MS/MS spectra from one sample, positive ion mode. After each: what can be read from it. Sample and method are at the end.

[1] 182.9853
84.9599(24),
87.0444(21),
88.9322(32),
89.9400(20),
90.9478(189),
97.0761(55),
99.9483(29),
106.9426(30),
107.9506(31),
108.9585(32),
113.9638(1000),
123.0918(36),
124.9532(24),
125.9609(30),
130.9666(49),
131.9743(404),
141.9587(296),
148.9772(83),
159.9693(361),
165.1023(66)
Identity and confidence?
Likely inorganic or metal-containing ion. Retention time: 1.8 min.

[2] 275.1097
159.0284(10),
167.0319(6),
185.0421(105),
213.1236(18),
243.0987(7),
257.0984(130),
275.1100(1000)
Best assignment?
The ion is C10H20NaO7+. A better scan would help confirm this. Retention time: 1.8 min.

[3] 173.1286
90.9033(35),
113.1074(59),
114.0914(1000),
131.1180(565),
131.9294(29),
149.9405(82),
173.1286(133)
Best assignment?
Likely N-(4-acetamidobutyl)acetamide, CC(=O)NCCCCNC(C)=O (C8H16N2O2, [M+H]+). Retention time: 2.2 min.
Fragment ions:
  113.1074 C6H13N2+ (C2H4O2 lost)
  114.0914 C6H12NO+ (*CCCCNC(C)=O)
  131.1180 C6H15N2O+ (C2H2O lost)
  173.1286 C8H17N2O2+ (precursor)
Chance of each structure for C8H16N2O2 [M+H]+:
  N-(4-acetamidobutyl)acetamide, CC(=O)NCCCCNC(C)=O (0.76)
  something else (0.24)

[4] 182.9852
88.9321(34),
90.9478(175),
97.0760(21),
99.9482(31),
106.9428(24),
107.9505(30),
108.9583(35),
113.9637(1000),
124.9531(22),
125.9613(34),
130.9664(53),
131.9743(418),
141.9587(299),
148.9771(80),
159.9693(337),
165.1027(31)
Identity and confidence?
Likely inorganic or metal-containing ion. Retention time: 2.2 min.

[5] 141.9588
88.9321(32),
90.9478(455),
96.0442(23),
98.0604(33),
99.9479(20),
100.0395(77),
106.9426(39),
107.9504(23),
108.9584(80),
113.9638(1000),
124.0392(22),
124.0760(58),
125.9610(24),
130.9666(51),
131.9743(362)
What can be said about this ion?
Likely inorganic or metal-containing ion. Retention time: 2.3 min.

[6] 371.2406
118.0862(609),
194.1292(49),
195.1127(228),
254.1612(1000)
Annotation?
By mass alone: 118.0862 C5H12NO2+. Retention time: 2.5 min.

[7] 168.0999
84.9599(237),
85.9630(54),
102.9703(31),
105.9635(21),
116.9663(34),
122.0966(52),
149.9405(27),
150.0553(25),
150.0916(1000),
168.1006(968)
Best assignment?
The ion is C7H15NNaO2+. Another ion of the same compound would help confirm this. Retention time: 2.6 min.

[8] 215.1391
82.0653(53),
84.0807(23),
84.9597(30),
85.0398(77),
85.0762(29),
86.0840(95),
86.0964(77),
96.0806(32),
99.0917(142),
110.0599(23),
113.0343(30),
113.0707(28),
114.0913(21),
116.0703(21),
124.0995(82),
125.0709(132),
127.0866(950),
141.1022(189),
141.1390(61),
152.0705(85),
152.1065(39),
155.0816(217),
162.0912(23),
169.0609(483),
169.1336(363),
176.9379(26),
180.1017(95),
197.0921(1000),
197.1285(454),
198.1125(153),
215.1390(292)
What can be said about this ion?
Ion C10H19N2O3+, likely [M+H]+ of C10H18N2O3; structure open. Retention time: 2.7 min.
Fragment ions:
  82.0653 C5H8N+
  85.0398 C3H5N2O+
  86.0964 C5H12N+
  99.0917 C5H11N2+
  125.0709 C6H9N2O+ (C4H10O2 lost)
  127.0866 C6H11N2O+ (C4H8O2 lost)
  141.1022 C7H13N2O+ (C3H6O2 lost)
  141.1390 C8H17N2+ (C2H2O3 lost)
  152.0705 C8H10NO2+ (C2H9NO lost)
  155.0816 C7H11N2O2+ (C3H8O lost)
  169.1336 C9H17N2O+ (CH2O2 lost)
  180.1017 C10H14NO2+ (H2O + NH3 lost)
  197.1285 C10H17N2O2+ (H2O lost)
  198.1125 C10H16NO3+ (NH3 lost)
  215.1390 C10H19N2O3+ (precursor)

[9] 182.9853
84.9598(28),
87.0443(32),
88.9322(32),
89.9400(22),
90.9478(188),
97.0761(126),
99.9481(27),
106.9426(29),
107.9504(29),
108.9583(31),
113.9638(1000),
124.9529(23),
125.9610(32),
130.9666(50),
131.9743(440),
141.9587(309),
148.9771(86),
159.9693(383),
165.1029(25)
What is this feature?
Likely inorganic or metal-containing ion. Retention time: 2.7 min.

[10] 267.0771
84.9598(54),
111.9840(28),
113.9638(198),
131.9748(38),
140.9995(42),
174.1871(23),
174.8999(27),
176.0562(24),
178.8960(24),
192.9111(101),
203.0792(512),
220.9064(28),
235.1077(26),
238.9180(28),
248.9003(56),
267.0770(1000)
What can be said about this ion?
Ion formula probably C10H16N2NaO3S+. Retention time: 2.7 min.
Fragment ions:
  113.9638 C3NO2S+
  131.9748 C3H2NO3S+
  203.0792 C9H12N2NaO2+ (CH4OS lost)
  267.0770 C10H16N2NaO3S+ (precursor)
Chance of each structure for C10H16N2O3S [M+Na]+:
  Cyclo(L-Pro-OMet), C[S+]([O-])CCC1NC(=O)C2CCCN2C1=O (0.43)
  something else (0.57)

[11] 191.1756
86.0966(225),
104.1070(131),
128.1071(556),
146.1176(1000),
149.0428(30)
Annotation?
Ion C9H23N2O2+, likely [M+NH4]+ of C9H19NO2; structure open. Retention time: 2.8 min.
Fragment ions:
  86.0966 C5H12N+
  104.1070 C5H14NO+ (C4H9NO lost)
  128.1071 C7H14NO+ (C2H9NO lost)
  146.1176 C7H16NO2+ (C2H7N lost)
Chance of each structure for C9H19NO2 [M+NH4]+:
  N-(5-hydroxypentyl)butanamide, CCCC(=O)NCCCCCO (0.43)
  something else (0.57)

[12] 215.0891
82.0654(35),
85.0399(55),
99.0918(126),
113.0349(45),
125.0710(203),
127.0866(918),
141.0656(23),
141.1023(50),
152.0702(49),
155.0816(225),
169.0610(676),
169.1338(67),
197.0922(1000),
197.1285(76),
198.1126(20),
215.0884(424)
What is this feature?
By mass alone: 169.0610 C7H9N2O3+, 155.0816 C7H11N2O2+, 141.1023 C7H13N2O+, 125.0710 C6H9N2O+, 99.0918 C5H11N2+, 85.0399 C3H5N2O+. Retention time: 2.8 min.

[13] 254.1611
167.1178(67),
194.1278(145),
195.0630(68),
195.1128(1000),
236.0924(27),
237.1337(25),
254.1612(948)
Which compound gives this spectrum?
[M+H]+ of C11H19N5O2; a weak lead is Verpacamide A, NC(N)=NCCCC1NC(=O)C2CCCN2C1=O or something close to it. Retention time: 2.9 min.
Fragment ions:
  167.1178 C9H15N2O+ (C2H5N3O lost)
  195.1128 C10H15N2O2+ (CH5N3 lost)
  254.1612 C11H20N5O2+ (precursor)
Chance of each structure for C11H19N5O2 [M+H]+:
  Verpacamide A, NC(N)=NCCCC1NC(=O)C2CCCN2C1=O (0.60)
  something else (0.40)

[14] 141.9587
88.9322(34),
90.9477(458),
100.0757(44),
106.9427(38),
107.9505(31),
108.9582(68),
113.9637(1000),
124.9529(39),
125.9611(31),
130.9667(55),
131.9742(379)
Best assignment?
Likely inorganic or metal-containing ion. Retention time: 3.0 min.

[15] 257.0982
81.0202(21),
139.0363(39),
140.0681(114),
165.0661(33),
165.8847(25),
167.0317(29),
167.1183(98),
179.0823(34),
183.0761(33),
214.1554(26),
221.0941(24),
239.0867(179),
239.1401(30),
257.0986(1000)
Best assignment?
Mass differences fit H2O to 239.0867. Retention time: 3.1 min.

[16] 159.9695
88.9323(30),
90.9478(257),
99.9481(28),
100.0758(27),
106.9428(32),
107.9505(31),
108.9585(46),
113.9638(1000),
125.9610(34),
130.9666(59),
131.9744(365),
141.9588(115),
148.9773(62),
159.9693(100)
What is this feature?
Likely inorganic or metal-containing ion. Retention time: 3.2 min.

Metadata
Source: Fusarium culmorum
Instrument: Q-Exactive
Preparation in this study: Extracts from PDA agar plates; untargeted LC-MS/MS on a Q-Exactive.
Treatment: monoculture
Medium: PDA agar
Title: Fusarium - Serratia Interaction
